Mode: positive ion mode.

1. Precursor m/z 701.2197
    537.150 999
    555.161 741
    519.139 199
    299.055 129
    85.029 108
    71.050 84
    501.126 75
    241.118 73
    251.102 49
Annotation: Losses from the precursor: C6H10O4 to 555.161. Low-mass fragments fit 85.029 C4H5O2+, 71.050 C4H7O+. No confident formula. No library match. RT = 4.9 min

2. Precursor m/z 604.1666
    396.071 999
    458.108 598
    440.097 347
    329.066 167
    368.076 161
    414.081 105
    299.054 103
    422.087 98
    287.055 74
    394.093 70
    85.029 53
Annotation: Losses from the precursor: C6H10O4 to 458.108. C28H30NO14+; most likely C28H29NO14 as [M+H]+. No structure assigned. Confidence 0.86. RT = 4.7 min

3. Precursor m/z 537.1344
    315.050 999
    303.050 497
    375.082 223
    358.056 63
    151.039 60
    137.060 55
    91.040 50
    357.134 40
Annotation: Losses from the precursor: C6H10O5 to 375.082. Candidate ion formulas, none certain: C23H25N2O13+, score 0.54. If right, neutral C23H24N2O13, [M+H]+. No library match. RT = 4.3 min

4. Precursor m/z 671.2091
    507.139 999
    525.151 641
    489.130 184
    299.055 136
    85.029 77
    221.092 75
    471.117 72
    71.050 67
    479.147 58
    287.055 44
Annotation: Losses from the precursor: C6H10O4 to 525.151. Ion formula probably C35H36NaO12+. This ion alone may not settle the call. Confidence 0.67. RT = 5.0 min

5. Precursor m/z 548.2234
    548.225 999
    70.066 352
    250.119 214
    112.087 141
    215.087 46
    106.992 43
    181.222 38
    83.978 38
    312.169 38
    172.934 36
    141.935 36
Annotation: Low-mass fragments fit 112.087 C5H10N3+, 70.066 C4H8N+. Possible markers: 70.066 (proline immonium). No confident formula. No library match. RT = 3.9 min

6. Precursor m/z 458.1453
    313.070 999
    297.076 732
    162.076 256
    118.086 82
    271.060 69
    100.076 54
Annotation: Ion formula probably C23H24NO9+. A better scan would help confirm this. Confidence 0.69. RT = 5.0 min

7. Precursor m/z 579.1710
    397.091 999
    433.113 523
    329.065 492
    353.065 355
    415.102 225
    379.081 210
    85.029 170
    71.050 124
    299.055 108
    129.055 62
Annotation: Losses from the precursor: C6H10O4 to 433.113. [M+H]+ of C27H30O14; a weak lead is CC1OC(OC2C(c3c(O)cc4oc(-c5ccc(O)c(O)c5)cc(=O)c4c3O)OC(C)C(O)C2O)C(O)C(O)C1O or something close to it. Class: Flavonoids. Confidence 0.52. RT = 4.6 min.
Structure candidates for C27H30O14 [M+H]+, most likely first: CC1OC(OC2C(c3c(O)cc4oc(-c5ccc(O)c(O)c5)cc(=O)c4c3O)OC(C)C(O)C2O)C(O)C(O)C1O: 0.24; none of these: 0.76

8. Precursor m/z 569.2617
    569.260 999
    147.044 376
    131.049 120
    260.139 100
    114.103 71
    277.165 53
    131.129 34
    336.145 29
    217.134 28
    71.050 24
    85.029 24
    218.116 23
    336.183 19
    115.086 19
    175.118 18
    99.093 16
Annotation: Low-mass fragments fit 131.129 C5H15N4+, 114.103 C5H12N3+, 85.029 C4H5O2+, 71.050 C4H7O+. No confident formula. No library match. RT = 4.8 min

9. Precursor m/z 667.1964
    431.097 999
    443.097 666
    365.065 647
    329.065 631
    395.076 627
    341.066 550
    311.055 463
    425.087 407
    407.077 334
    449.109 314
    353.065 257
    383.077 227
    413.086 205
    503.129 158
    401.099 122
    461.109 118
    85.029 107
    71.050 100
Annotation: Low-mass fragments fit 85.029 C4H5O2+, 71.050 C4H7O+. Candidate ion formulas, none certain: C33H35N2O11S+, score 0.09. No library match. RT = 4.0 min

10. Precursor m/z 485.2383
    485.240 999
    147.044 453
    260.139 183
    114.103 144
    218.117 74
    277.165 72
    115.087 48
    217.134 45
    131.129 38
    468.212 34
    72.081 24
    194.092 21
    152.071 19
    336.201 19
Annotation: Ion formula probably C24H37O10+. This ion alone may not settle the call. Confidence 0.68. RT = 3.7 min

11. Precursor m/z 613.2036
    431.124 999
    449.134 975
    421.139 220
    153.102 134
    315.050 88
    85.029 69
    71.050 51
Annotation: Ion formula probably C28H35O15+. The selected precursor is its M+2 isotope peak. RT = 5.0 min

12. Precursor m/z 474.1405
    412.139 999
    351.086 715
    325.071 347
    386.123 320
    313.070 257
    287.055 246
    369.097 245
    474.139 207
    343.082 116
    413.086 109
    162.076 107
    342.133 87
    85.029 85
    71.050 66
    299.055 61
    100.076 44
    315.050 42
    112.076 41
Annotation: Ion formula probably C23H24NO10+. A better scan would help confirm this. Confidence 0.70. RT = 4.8 min

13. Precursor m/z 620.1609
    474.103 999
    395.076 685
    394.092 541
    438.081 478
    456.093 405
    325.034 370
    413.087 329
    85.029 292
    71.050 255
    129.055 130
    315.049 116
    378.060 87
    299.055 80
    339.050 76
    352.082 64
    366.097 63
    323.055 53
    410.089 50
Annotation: Losses from the precursor: C6H10O4 to 474.103. Ion formula probably C28H30NO15+. Confidence 0.70. RT = 4.6 min

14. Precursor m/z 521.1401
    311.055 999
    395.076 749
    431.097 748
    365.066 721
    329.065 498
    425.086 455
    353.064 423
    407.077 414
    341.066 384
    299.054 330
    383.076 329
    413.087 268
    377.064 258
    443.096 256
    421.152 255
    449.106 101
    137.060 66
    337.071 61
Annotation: Candidate ion formulas, none certain: C15H31N4O12P2+, score 0.23. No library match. RT = 4.1 min

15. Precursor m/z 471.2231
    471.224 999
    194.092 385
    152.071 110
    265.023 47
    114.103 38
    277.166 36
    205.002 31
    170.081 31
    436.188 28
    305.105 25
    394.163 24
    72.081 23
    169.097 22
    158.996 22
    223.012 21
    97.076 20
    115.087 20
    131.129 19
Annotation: Ion formula probably C23H35O10+. This ion alone may not settle the call. RT = 4.0 min

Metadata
Species: Senegalia roemeriana
Instrument: Orbitrap Fusion
Setting: botanical garden, adult live plants
Data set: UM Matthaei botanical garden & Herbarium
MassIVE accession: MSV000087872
